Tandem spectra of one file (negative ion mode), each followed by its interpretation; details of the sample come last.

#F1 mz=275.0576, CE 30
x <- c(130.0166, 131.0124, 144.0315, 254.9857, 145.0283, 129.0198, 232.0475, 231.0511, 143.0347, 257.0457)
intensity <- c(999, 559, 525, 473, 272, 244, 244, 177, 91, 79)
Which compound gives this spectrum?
Reads as nickel adduct ion (NiC12H15N3O-). Confidence 0.51. RT 12.0 min.

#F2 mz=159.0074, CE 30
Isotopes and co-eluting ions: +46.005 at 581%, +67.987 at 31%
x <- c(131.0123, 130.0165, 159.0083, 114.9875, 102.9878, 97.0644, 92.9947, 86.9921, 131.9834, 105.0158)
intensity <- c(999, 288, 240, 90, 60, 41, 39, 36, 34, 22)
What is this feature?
C9H3O3-; most likely C9H4O3 as [M-H]-. No structure assigned. Confidence 0.84. RT 12.6 min.

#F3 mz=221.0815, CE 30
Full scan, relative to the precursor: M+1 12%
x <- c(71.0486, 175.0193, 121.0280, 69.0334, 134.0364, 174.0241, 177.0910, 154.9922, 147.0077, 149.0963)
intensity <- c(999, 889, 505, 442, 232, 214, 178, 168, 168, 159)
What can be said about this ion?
[M-H]- of C12H14O4; best candidate, uncertain: Monobutyl phthalate, CCCCOC(=O)c1ccccc1C(=O)O. Confidence 0.59. RT 12.1 min.
Structure candidates for C12H14O4 [M-H]-, most likely first: 0.59 Monobutyl phthalate, CCCCOC(=O)c1ccccc1C(=O)O; 0.41 not listed
Peak assignments: m/z 177.0910 C11H13O2- (loss of CO2); m/z 149.0963 C10H13O- (loss of C2O3); m/z 134.0364 C8H6O2-•; m/z 121.0280 C7H5O2- (loss of C5H8O2); m/z 71.0486 C4H7O- (loss of C8H6O3); m/z 69.0334 C4H5O- (loss of C8H8O3)

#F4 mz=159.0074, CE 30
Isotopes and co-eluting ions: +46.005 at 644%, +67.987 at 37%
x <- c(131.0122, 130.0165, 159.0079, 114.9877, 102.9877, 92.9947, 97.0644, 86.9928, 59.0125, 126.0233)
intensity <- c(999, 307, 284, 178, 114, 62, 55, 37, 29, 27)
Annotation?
C9H3O3-; most likely C9H4O3 as [M-H]-. No structure assigned. Confidence 0.84. RT 11.9 min.

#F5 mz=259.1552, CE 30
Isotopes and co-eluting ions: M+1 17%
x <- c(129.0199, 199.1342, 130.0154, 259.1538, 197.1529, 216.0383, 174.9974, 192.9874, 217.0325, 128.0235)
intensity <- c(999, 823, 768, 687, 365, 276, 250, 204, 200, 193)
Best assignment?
The ion is C13H23O5-. RT 12.1 min.

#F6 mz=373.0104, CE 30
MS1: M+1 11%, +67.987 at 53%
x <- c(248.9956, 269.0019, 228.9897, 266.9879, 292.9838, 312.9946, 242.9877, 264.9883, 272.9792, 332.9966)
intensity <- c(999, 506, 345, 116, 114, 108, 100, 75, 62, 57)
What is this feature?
Likely metal adduct ion. Confidence 0.55. RT 12.6 min.

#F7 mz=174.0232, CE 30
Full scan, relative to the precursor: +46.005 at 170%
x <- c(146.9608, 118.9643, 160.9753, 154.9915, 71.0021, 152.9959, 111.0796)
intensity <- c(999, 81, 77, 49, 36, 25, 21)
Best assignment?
Likely inorganic or metal-containing ion. Confidence 0.80. RT 11.9 min.

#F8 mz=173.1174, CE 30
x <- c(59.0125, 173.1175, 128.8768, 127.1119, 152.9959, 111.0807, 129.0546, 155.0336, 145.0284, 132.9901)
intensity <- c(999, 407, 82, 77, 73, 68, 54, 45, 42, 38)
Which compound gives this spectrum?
Unassigned. RT 12.2 min.

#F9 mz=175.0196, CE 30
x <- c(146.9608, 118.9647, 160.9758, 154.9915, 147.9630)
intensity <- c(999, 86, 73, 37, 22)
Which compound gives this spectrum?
Likely inorganic or metal-containing ion. Confidence 0.80. RT 12.6 min.

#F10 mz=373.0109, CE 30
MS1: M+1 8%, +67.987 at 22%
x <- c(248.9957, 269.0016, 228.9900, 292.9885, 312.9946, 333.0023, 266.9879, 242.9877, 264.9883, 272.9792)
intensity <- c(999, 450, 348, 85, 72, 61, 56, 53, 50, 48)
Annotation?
Likely metal adduct ion. Confidence 0.55. RT 12.2 min.

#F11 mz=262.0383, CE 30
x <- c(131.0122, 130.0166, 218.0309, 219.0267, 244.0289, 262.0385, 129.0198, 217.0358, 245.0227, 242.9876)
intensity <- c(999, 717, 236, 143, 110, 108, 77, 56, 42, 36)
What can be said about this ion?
Likely metal adduct ion. Confidence 0.60. RT 12.0 min.

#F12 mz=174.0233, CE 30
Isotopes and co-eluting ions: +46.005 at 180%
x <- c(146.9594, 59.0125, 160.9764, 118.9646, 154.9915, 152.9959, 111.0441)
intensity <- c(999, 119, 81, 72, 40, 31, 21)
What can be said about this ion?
Likely inorganic or metal-containing ion. Confidence 0.80. RT 12.2 min.

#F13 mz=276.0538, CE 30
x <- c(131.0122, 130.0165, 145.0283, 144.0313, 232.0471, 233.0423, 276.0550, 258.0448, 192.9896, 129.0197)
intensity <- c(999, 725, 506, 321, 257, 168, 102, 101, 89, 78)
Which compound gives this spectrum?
Formula candidates: C13H11ClN3O2-, score 0.14. RT 12.7 min.

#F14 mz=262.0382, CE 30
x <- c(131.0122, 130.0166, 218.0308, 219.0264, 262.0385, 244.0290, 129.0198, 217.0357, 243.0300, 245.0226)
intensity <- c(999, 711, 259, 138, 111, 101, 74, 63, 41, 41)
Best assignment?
Likely metal adduct ion. Confidence 0.60. RT 12.8 min.

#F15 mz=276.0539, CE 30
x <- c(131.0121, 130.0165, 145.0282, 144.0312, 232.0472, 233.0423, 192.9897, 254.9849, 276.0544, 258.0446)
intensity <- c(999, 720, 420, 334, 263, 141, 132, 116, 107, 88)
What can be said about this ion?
Formula candidates: C13H11ClN3O2-, score 0.12. RT 12.0 min.

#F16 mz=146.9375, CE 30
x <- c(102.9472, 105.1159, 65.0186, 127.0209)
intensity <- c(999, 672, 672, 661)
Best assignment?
Likely inorganic or metal-containing ion. This scan alone may not settle the call. Confidence 0.78. RT 12.8 min.

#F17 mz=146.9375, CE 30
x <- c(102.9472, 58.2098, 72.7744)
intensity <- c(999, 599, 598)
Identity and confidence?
Likely inorganic or metal-containing ion. This scan alone may not settle the call. Confidence 0.78. RT 12.2 min.

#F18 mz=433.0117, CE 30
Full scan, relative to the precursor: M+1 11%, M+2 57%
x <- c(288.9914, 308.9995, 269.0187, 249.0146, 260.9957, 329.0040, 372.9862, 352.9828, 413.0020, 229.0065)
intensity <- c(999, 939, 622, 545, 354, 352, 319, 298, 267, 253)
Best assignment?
Mass differences fit HF to 413.0020, C2H4O2 to 372.9862. RT 12.7 min.

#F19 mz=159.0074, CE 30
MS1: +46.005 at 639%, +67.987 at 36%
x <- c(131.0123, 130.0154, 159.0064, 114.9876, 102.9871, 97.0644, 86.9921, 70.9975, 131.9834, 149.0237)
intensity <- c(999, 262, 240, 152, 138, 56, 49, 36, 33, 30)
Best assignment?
C9H3O3-; most likely C9H4O3 as [M-H]-. No structure assigned. Confidence 0.84. RT 12.3 min.

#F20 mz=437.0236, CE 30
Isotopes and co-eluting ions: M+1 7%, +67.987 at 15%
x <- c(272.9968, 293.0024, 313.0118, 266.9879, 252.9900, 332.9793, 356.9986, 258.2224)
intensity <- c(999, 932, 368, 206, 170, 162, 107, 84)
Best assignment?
Formula candidates: C16H13N4O7S2-, score 0.08. RT 12.2 min.

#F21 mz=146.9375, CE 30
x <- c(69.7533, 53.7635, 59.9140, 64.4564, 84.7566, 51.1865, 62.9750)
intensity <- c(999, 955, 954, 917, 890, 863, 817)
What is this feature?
Likely inorganic or metal-containing ion. This scan alone may not settle the call. Confidence 0.78. RT 12.0 min.

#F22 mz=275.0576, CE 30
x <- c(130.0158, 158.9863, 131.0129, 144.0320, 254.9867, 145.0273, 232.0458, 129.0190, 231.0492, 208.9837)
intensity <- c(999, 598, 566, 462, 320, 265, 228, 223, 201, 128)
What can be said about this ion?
Reads as nickel adduct ion (NiC12H15N3O-). Confidence 0.51. RT 12.6 min.

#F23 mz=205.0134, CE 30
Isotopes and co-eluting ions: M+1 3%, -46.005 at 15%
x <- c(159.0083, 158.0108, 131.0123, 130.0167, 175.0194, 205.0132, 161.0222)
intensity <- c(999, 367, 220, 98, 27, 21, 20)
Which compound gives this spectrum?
Ion formula probably C10H5O5-. Another ion of the same compound would help confirm this. Confidence 0.61. RT 12.3 min.

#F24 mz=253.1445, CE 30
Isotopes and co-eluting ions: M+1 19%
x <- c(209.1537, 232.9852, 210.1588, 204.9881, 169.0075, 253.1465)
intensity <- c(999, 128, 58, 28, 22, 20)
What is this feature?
[M-H]- of C14H22O4; best candidate, uncertain: C=C1C(=O)OC(CCCCCCCC)C1C(=O)O. Confidence 0.67. RT 12.7 min.
Structure candidates for C14H22O4 [M-H]-, most likely first: 0.67 C=C1C(=O)OC(CCCCCCCC)C1C(=O)O; 0.03 4-octyl-3,3a,4,6a-tetrahydrofuro[2,3-c]furan-2,6-dione, CCCCCCCCC1OC(=O)C2OC(=O)CC12; 0.30 not listed
Peak assignments: m/z 209.1537 C13H21O2- (loss of CO2)

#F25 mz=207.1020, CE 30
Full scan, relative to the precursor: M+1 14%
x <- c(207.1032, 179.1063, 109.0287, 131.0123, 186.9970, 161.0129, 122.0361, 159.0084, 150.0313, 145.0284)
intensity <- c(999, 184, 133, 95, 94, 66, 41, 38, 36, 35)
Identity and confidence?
Mass differences fit CO to 179.1063. Formula candidates: C12H15O3-, score 0.49. RT 12.6 min.

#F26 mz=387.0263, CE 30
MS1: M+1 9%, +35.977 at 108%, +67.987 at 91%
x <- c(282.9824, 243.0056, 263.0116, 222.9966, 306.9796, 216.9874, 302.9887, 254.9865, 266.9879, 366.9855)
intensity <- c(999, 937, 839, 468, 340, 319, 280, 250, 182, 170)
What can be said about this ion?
Formula candidates: C15H10F3N2O5S-, score 0.36. RT 12.5 min.

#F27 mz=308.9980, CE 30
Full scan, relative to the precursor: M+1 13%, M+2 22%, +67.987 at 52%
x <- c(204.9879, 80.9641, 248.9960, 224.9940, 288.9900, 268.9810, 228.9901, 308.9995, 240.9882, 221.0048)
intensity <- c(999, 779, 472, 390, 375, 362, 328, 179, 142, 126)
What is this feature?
C7H5F7NaO4-; most likely C6H5F7O2 as [M-H+HCOONa]-. No structure assigned. Another ion of the same compound would help confirm this. Confidence 0.73. RT 12.6 min.
Peak assignments: m/z 288.9900 C7H4F6NaO4- (loss of HF); m/z 248.9960 C7H3F6O3- (loss of H2FNaO); m/z 240.9882 C6H3F5NaO3- (loss of CH2F2O); m/z 224.9940 C6H3F5NaO2- (loss of CH2F2O2)

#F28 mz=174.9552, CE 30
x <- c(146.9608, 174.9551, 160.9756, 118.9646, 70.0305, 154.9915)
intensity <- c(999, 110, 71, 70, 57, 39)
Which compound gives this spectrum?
Reads as calcium adduct ion (CaC3H3O6-). This scan alone may not settle the call. Confidence 0.85. RT 12.8 min.

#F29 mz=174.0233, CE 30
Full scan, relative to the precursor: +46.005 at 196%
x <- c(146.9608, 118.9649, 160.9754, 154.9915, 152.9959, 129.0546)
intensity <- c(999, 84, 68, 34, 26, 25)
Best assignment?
Likely inorganic or metal-containing ion. Confidence 0.80. RT 12.6 min.

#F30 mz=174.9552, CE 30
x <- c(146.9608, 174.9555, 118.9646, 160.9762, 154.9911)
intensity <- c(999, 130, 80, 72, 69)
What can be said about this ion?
Reads as calcium adduct ion (CaC3H3O6-). This scan alone may not settle the call. Confidence 0.84. RT 11.9 min.

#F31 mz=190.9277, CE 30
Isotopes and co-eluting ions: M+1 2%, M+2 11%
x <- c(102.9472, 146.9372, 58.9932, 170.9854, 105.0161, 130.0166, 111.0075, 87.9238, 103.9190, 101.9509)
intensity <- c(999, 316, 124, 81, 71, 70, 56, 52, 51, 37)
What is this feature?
Likely inorganic or metal-containing ion. Confidence 0.80. RT 12.4 min.

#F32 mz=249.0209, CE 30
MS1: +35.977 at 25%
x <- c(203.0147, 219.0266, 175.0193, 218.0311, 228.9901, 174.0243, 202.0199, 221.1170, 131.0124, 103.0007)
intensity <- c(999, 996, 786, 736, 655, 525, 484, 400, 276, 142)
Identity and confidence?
Mass differences fit CH2O2 to 203.0147, C2H2O3 to 175.0193. RT 12.7 min.

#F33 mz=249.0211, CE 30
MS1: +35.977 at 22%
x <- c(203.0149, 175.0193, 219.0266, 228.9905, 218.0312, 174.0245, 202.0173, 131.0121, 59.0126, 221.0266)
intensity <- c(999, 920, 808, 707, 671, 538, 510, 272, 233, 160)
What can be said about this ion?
Mass differences fit CH2O2 to 203.0149, C2H2O3 to 175.0193. RT 12.3 min.

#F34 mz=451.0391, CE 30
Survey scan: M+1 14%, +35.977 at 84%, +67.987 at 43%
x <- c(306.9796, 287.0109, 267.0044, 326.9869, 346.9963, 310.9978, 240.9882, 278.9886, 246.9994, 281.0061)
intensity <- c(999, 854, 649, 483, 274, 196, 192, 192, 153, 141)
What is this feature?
Formula candidates: C14H16N2O13P-, score 0.42; C17H15N4O7S2-, score 0.14. RT 12.5 min.

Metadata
Organism or sample type: Homo sapiens
Instrument: Agilent 6545 QTOF
Study design: Metabolomic profiling of triple-negative breast cancer MDA-MB-231 cells with or without knockdown of the histone demethylase KDM2B. Control (empty vector) and shKDM2B cells were compared, with four biological replicates each, in positive and negative ionization modes.
Run details: genotype: control (empty vector); extract: 80% methanol; material: breast cancer cells; strain: MDA-MB-231; chromatography: Reversed phase; Agilent InfityLab Poroshell 120 SB-C18 (100 x 2.1mm, 2.7um)
Study: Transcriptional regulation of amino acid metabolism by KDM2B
